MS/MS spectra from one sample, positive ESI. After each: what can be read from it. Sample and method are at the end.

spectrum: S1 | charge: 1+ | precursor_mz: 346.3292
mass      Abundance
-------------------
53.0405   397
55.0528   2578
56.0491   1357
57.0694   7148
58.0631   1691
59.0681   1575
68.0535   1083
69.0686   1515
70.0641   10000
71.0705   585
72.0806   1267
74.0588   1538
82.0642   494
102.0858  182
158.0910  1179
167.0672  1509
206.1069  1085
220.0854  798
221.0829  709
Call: Ion C20H44NO3+, likely [M+H]+ of C20H43NO3; structure open. Confidence 0.75. It comes off at 2.3 min.
Peaks: 55.0528: C4H7+ | 56.0491: C3H6N+ | 57.0694: C4H9+ | 69.0686: C5H9+ | 70.0641: C4H8N+ | 72.0806: C4H10N+ | 74.0588: C3H8NO+ | 82.0642: C5H8N+
Ranked candidates for C20H43NO3 [M+H]+: 2-[2-(2-hydroxyethoxy)ethyl-tetradecylamino]ethanol, CCCCCCCCCCCCCCN(CCO)CCOCCO: 43% | 2-[2-hydroxyethyl(2-tetradecoxyethyl)amino]ethanol, CCCCCCCCCCCCCCOCCN(CCO)CCO: 13% | something else: 44%

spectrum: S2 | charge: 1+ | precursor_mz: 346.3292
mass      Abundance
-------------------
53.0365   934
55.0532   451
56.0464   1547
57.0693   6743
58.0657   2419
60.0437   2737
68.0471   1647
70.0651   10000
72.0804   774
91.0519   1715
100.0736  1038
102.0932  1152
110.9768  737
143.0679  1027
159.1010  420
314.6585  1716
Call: Ion C20H44NO3+, likely [M+H]+ of C20H43NO3; structure open. Confidence 0.84. It comes off at 2.3 min.
Peaks: 55.0532: C4H7+ | 57.0693: C4H9+ | 58.0657: C3H8N+ | 60.0437: C2H6NO+ | 70.0651: C4H8N+ | 72.0804: C4H10N+ | 159.1010: C8H15O3+
Ranked candidates for C20H43NO3 [M+H]+: 2-[2-(2-hydroxyethoxy)ethyl-tetradecylamino]ethanol, CCCCCCCCCCCCCCN(CCO)CCOCCO: 44% | 2-[2-hydroxyethyl(2-tetradecoxyethyl)amino]ethanol, CCCCCCCCCCCCCCOCCN(CCO)CCO: 25% | something else: 31%

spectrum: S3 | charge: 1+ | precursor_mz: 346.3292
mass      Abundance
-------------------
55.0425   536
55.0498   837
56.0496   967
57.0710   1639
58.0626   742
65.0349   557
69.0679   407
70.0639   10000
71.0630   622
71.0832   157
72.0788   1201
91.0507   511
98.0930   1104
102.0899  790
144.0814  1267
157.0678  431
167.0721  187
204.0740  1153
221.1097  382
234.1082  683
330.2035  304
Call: Composition C20H44NO3+; not identified further. This scan alone may not settle the call. Confidence 0.90. It comes off at 2.3 min.
Peaks: 57.0710: C4H9+

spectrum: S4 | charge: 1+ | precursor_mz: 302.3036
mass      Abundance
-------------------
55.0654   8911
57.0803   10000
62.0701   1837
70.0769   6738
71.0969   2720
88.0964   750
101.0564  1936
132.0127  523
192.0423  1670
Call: Tentative composition C18H40NO2+. This scan alone may not settle the call. Some main peaks are unassigned, so the spectrum may be mixed. It comes off at 2.2 min.

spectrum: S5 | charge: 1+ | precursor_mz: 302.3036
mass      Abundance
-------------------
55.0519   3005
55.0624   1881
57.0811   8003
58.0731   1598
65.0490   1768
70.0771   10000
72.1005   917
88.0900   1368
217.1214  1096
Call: Tentative composition C18H40NO2+. This scan alone may not settle the call. Some main peaks are unassigned, so the spectrum may be mixed. It comes off at 2.3 min.

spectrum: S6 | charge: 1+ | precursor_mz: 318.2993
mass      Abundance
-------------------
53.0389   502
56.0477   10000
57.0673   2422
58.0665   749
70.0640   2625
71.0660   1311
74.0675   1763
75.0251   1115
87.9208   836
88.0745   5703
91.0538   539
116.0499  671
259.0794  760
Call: Ion C18H40NO3+, likely [M+H]+ of C18H39NO3; structure open. Confidence 0.85. It comes off at 2.3 min.
Peaks: 53.0389: C4H5+ | 56.0477: C3H6N+ | 58.0665: C3H8N+ | 70.0640: C4H8N+ | 88.0745: C4H10NO+ | 91.0538: C7H7+

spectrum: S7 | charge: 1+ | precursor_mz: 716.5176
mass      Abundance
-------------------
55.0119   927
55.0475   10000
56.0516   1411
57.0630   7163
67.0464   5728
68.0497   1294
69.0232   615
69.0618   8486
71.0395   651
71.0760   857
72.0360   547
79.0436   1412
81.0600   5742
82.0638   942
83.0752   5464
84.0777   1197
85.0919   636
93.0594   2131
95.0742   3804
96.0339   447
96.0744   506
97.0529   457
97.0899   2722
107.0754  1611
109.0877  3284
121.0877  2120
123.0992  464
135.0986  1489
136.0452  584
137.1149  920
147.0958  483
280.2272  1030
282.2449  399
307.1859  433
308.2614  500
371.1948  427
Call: Tentative composition C39H75NO8P+. This scan alone may not settle the call. Some main peaks are unassigned, so the spectrum may be mixed. It comes off at 2.4 min.

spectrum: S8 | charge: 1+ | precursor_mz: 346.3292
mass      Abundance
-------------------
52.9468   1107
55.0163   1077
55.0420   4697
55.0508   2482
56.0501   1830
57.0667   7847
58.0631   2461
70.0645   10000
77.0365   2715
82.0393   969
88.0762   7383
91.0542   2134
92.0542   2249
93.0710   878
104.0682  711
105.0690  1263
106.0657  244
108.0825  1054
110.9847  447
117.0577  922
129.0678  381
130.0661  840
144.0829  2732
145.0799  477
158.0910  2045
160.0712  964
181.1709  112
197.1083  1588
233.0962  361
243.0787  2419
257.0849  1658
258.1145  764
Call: Composition C20H44NO3+; not identified further. This scan alone may not settle the call. Some main peaks are unassigned, so the spectrum may be mixed. It comes off at 2.3 min.

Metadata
Sample origin: Antarctic bacteria
Acquired on: Agilent QTOF
Medium: ES
Project: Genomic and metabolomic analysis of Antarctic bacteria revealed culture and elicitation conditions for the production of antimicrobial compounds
